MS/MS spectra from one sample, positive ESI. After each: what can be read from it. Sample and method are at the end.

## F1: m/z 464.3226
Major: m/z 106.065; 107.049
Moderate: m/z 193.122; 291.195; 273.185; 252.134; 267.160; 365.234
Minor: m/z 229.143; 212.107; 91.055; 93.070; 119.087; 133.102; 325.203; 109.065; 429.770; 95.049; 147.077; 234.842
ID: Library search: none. Formula: undetermined. Small ions: 147.077 C5H11N2O3+, 133.102 C10H13+, 109.065 C7H9O+, 107.049 C7H7O+, 106.065 C7H8N+, 95.049 C6H7O+, 93.070 C7H9+, 91.055 C7H7+. Observed at 170 s.

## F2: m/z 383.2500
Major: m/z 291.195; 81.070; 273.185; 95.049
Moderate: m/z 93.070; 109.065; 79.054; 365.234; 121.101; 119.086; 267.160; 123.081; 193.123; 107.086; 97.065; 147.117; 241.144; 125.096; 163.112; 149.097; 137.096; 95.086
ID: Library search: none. Formula: undetermined. Small ions: 163.112 C11H15O+, 149.097 C10H13O+, 147.117 C11H15+, 137.096 C9H13O+, 125.096 C8H13O+, 123.081 C8H11O+, 119.086 C9H11+, 107.086 C8H11+, 97.065 C6H9O+, 95.086 C7H11+, 95.049 C6H7O+, 93.070 C7H9+, 81.070 C6H9+, 79.054 C6H7+. Observed at 170 s.

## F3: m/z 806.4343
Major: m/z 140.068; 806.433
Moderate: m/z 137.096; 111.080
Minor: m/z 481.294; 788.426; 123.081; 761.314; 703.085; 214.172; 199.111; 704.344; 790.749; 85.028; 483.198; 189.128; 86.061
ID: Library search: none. Formula: undetermined. Small ions: 137.096 C9H13O+, 123.081 C8H11O+. Observed at 175 s.

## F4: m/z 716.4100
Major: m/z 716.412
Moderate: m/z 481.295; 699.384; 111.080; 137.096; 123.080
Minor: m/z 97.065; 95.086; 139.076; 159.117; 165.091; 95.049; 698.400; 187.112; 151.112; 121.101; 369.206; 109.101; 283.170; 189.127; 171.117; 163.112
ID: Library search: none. Formula candidates: C38H58N3O10+ 0.33. Precursor loses NH3 to 699.384, H2O to 698.400. Small ions: 171.117 C13H15+, 163.112 C11H15O+, 159.117 C12H15+, 151.112 C10H15O+, 109.101 C8H13+, 97.065 C6H9O+, 95.086 C7H11+. Observed at 183 s.

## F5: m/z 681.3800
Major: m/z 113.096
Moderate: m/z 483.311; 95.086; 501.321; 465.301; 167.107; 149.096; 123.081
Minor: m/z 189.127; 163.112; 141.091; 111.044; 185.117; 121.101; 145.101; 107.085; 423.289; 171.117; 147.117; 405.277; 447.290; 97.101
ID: Tentatively CC(C)(O)CCC(=O)C(C)(O)C1C(O)CC2(C)C3CC=C4C(CC(OC5OC(CO)C(O)C(O)C5O)C(=O)C4(C)C)C3(C)C(=O)CC12C or a related isomer (C36H56O12, [M+H]+). Estimated probability 0.51. Observed at 190 s.
Fragment ions: 501.321 = C30H45O6+ | 483.311 = C30H43O5+ | 423.289 = C28H39O3+ | 189.127 = C13H17O+ | 185.117 = C10H17O3+ | 171.117 = C13H15+ | 167.107 = C10H15O2+ | 163.112 = C11H15O+ | 149.096 = C10H13O+ | 147.117 = C11H15+ | 145.101 = C11H13+ | 141.091 = C8H13O2+ | 123.081 = C8H11O+ | 113.096 = C7H13O+ | 111.044 = C6H7O2+ | 107.085 = C8H11+ | 95.086 = C7H11+

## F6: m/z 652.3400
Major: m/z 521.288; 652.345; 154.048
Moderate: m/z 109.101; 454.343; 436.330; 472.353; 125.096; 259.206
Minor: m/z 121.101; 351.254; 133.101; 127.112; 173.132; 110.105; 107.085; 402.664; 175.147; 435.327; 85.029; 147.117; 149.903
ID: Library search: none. Formula: undetermined. Small ions: 173.132 C13H17+, 147.117 C11H15+, 133.101 C10H13+, 109.101 C8H13+, 107.085 C8H11+, 85.029 C4H5O2+. Observed at 196 s.

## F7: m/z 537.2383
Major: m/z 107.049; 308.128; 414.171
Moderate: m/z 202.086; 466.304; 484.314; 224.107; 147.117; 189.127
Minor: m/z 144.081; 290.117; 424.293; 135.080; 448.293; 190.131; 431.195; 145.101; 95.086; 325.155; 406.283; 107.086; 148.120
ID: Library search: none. Formula: undetermined. Small ions: 147.117 C11H15+, 145.101 C11H13+, 144.081 C10H10N+, 107.086 C8H11+, 107.049 C7H7O+, 95.086 C7H11+. Observed at 202 s.

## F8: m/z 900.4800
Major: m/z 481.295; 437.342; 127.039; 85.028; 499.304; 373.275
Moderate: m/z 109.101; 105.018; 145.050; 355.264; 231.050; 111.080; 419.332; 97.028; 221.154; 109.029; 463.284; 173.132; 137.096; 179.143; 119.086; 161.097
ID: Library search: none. Formula: undetermined. Small ions: 173.132 C13H17+, 127.039 C6H7O3+, 119.086 C9H11+, 109.101 C8H13+, 109.029 C6H5O2+, 105.018 C3H5O4+, 97.028 C5H5O2+, 85.028 C4H5O2+. Observed at 208 s.

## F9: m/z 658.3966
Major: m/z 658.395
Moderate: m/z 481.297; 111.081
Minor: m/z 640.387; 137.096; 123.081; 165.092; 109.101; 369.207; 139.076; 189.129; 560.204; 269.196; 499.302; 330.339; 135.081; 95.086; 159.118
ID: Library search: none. Formula: undetermined. Precursor loses H2O to 640.387. Small ions: 165.092 C10H13O2+, 135.081 C9H11O+, 123.081 C8H11O+, 111.081 C7H11O+, 109.101 C8H13+, 95.086 C7H11+. Observed at 211 s.

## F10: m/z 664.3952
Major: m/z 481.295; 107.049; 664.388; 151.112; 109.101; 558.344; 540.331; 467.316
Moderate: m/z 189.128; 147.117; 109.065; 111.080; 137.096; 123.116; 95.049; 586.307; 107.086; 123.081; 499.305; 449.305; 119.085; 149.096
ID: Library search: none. Formula candidates: C36H59NO8P+ 0.09. Small ions: 151.112 C10H15O+, 147.117 C11H15+, 137.096 C9H13O+, 123.116 C9H15+, 123.081 C8H11O+, 119.085 C9H11+, 109.101 C8H13+, 109.065 C7H9O+, 107.086 C8H11+. Observed at 216 s.

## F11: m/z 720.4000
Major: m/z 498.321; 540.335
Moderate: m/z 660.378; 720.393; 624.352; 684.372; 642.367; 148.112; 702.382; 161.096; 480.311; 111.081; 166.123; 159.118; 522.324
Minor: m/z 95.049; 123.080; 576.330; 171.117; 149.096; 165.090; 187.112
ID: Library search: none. Formula candidates: C38H58NO12+ 0.09. Precursor loses C2H4O2 to 660.378, C6H12O6 to 540.335. Small ions: 171.117 C13H15+, 166.123 C10H16NO+, 159.118 C12H15+, 149.096 C10H13O+, 148.112 C10H14N+, 111.081 C7H11O+. Observed at 217 s.

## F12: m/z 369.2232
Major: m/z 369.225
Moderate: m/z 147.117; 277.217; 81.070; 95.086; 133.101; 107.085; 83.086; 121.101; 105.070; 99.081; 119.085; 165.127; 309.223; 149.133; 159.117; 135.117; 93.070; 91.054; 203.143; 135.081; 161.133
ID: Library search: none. Formula: undetermined. Small ions: 161.133 C12H17+, 159.117 C12H15+, 149.133 C11H17+, 147.117 C11H15+, 135.117 C10H15+, 135.081 C9H11O+, 133.101 C10H13+, 119.085 C9H11+, 107.085 C8H11+, 105.070 C8H9+, 99.081 C6H11O+, 95.086 C7H11+, 93.070 C7H9+, 91.054 C7H7+, 83.086 C6H11+, 81.070 C6H9+. Observed at 220 s.

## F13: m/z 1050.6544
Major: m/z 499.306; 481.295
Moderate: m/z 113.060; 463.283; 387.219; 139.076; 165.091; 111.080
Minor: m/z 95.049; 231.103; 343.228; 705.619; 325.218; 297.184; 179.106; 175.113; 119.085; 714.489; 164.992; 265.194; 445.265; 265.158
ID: Tentatively Cucurbitacin D, CC(C)(O)C=CC(=O)C(C)(O)C1C(O)CC2(C)C3CC=C4C(CC(O)C(=O)C4(C)C)C3(C)C(=O)CC12C or a related isomer (C30H44O7, [2M+NH4]+). Another ion of the same compound would help confirm this. Estimated probability 0.61. Observed at 222 s.
Fragment ions: 705.619 = C48H81O3+ | 499.306 = C30H43O6+ | 481.295 = C30H41O5+ | 463.283 = C30H39O4+ | 445.265 = C19H41O11+ | 387.219 = C26H29NO2+• | 343.228 = C22H31O3+ | 325.218 = C22H29O2+ | 297.184 = C20H25O2+ | 265.194 = C20H25+ | 265.158 = C19H21O+ | 179.106 = C11H15O2+ | 165.091 = C10H13O2+ | 139.076 = C8H11O2+ | 119.085 = C9H11+ | 113.060 = C6H9O2+ | 111.080 = C7H11O+ | 95.049 = C6H7O+

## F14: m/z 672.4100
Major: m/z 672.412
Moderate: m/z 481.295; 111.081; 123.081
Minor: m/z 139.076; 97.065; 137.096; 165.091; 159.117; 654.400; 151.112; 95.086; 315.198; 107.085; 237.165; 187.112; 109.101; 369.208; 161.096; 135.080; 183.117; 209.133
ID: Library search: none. Formula candidates: C38H58NO9+ 0.56. The first would be C38H57NO9 as [M+H]+. Under C38H58NO9+: fragment formulas: 654.400 C38H56NO8+, 481.295 C30H41O5+, 369.208 C23H29O4+, 237.165 C18H21+, 209.133 C16H17+, 187.112 C13H15O+, 183.117 C14H15+, 165.091 C10H13O2+, 161.096 C11H13O+, 159.117 C12H15+, 151.112 C10H15O+, 139.076 C8H11O2+, 137.096 C9H13O+, 135.080 C9H11O+, 123.081 C8H11O+, 111.081 C7H11O+, 109.101 C8H13+, 107.085 C8H11+, 97.065 C6H9O+, 95.086 C7H11+. Precursor loses H2O to 654.400. Observed at 225 s.

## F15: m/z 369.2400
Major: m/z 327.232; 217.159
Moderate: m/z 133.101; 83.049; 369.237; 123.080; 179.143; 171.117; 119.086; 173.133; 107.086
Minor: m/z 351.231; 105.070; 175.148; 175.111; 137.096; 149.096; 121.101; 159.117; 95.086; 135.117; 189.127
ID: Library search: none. Formula: undetermined. Small ions: 173.133 C13H17+, 171.117 C13H15+, 159.117 C12H15+, 149.096 C10H13O+, 137.096 C9H13O+, 135.117 C10H15+, 133.101 C10H13+, 119.086 C9H11+, 107.086 C8H11+, 105.070 C8H9+, 95.086 C7H11+, 83.049 C5H7O+. Observed at 232 s.

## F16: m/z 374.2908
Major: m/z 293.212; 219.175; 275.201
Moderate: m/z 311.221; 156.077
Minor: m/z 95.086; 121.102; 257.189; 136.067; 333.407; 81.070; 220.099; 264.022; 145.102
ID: Ion formula probably C20H40NO5+. Estimated probability 0.74. Observed at 235 s.
Fragment ions: 311.221 = C18H31O4+ (loss of C2H9NO) | 293.212 = C18H29O3+ (loss of C2H11NO2) | 275.201 = C18H27O2+ (loss of C2H13NO3) | 257.189 = C18H25O+ | 145.102 = C11H13+ | 95.086 = C7H11+ | 81.070 = C6H9+

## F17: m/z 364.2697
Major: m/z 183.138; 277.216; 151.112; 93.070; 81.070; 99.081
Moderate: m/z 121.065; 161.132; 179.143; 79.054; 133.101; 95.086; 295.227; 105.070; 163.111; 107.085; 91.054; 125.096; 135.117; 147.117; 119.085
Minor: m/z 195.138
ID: Ion formula probably C18H38NO6+. The call may need more than this one scan. Estimated probability 0.58. Observed at 238 s.
Fragment ions: 195.138 = C12H19O2+ | 183.138 = C11H19O2+ | 179.143 = C12H19O+ | 163.111 = C11H15O+ | 161.132 = C12H17+ | 151.112 = C10H15O+ | 147.117 = C11H15+ | 135.117 = C10H15+ | 133.101 = C10H13+ | 125.096 = C8H13O+ | 121.065 = C8H9O+ | 119.085 = C9H11+ | 107.085 = C8H11+ | 105.070 = C8H9+ | 99.081 = C6H11O+ | 95.086 = C7H11+ | 93.070 = C7H9+ | 91.054 = C7H7+ | 81.070 = C6H9+ | 79.054 = C6H7+

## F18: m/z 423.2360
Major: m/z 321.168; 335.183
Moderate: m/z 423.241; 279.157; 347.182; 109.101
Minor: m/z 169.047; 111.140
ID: Ion formula probably C21H36NaO7+. Estimated probability 0.71. Observed at 260 s.
Fragment ions: 347.182 = C18H28NaO5+ (loss of C3H8O2) | 335.183 = C17H28NaO5+ (loss of C4H8O2) | 321.168 = C16H26NaO5+ | 279.157 = C14H24NaO4+ | 169.047 = C6H10NaO4+ | 109.101 = C8H13+

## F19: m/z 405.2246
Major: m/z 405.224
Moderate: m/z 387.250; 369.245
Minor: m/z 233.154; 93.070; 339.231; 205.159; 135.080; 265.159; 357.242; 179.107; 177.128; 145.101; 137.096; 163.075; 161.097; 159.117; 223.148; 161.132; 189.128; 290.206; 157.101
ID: Ion formula probably C21H34NaO6+. Another ion of the same compound would help confirm this. Estimated probability 0.65. Observed at 264 s.
Fragment ions: 405.224 = C21H34NaO6+ (precursor) | 265.159 = C19H21O+ | 233.154 = C15H21O2+ | 205.159 = C14H21O+ | 189.128 = C13H17O+ | 179.107 = C11H15O2+ | 177.128 = C12H17O+ | 163.075 = C10H11O2+ | 161.132 = C12H17+ | 161.097 = C11H13O+ | 159.117 = C12H15+ | 157.101 = C12H13+ | 145.101 = C11H13+ | 137.096 = C9H13O+ | 135.080 = C9H11O+ | 93.070 = C7H9+

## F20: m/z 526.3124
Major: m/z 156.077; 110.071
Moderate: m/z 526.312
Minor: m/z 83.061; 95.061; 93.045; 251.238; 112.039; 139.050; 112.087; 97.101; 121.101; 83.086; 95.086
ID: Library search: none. Formula candidates: C26H44N3O8+ 0.35. Small ions: 110.071 C5H8N3+. Observed at 271 s.

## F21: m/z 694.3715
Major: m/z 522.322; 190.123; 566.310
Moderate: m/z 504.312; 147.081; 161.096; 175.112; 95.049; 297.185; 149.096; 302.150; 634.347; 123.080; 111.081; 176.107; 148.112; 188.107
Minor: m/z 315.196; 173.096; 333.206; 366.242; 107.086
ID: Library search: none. Formula: undetermined. Small ions: 149.096 C10H13O+, 148.112 C10H14N+, 111.081 C7H11O+, 107.086 C8H11+. Observed at 277 s.

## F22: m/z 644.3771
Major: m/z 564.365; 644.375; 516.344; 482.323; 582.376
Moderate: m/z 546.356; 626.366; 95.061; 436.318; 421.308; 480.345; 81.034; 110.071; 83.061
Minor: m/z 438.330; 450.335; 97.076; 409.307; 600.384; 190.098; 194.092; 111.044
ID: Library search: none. Formula candidates: C31H54N3O11+ 0.09. Precursor loses H2O to 626.366, C6H10O5 to 482.323. Small ions: 110.071 C5H8N3+, 95.061 C5H7N2+, 83.061 C4H7N2+, 81.034 C5H5O+. Observed at 280 s.

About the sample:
Organism or sample type: Cucumis melo
Instrument: Q Exactive
Run details: material: root, start section; time: 5 days
Dataset: bacterized roots
Tags: Bacterized melon roots
